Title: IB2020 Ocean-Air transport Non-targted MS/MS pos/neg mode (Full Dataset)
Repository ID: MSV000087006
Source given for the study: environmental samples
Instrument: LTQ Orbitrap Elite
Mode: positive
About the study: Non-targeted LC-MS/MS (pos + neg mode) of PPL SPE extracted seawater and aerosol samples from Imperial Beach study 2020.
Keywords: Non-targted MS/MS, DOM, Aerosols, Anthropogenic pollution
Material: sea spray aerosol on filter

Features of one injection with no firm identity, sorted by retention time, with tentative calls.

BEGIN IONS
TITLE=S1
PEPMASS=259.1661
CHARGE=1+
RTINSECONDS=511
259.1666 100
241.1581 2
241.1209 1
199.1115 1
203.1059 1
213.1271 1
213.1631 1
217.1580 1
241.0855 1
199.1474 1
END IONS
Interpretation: The ion is C15H24NaO2+. Another ion of the same compound would help confirm this.

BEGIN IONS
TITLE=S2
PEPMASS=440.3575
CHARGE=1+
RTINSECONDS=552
59.0496 100 C3H7O+
173.1529 91 C10H21O2+
380.2570 74
133.0854 65 C6H13O3+
117.0904 56 C6H13O2+
115.1113 56 C7H15O+
89.0592 56 C4H9O2+
382.2364 53
85.1006 26 C6H13+
59.0467 24
END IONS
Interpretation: [M+NH4]+ of C22H46O7; a weak lead is CCCCCCCCCCOCCOCCOCCOCCOCCOCCO or something close to it. Likely class: Organooxygen compounds. This scan alone may not settle the call.
Structure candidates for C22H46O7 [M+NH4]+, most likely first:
  CCCCCCCCCCOCCOCCOCCOCCOCCOCCO (53%)
  CC(C)CCCCCCCOCCOCCOCCOCCOCCOCCO (4%)
  none of these (43%)

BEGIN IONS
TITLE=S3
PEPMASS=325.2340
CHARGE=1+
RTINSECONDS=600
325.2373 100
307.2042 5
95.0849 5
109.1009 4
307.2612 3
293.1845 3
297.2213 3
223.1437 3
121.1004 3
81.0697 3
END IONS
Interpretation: By mass alone: 121.1004 C9H13+, 109.1009 C8H13+, 95.0849 C7H11+, 81.0697 C6H9+.
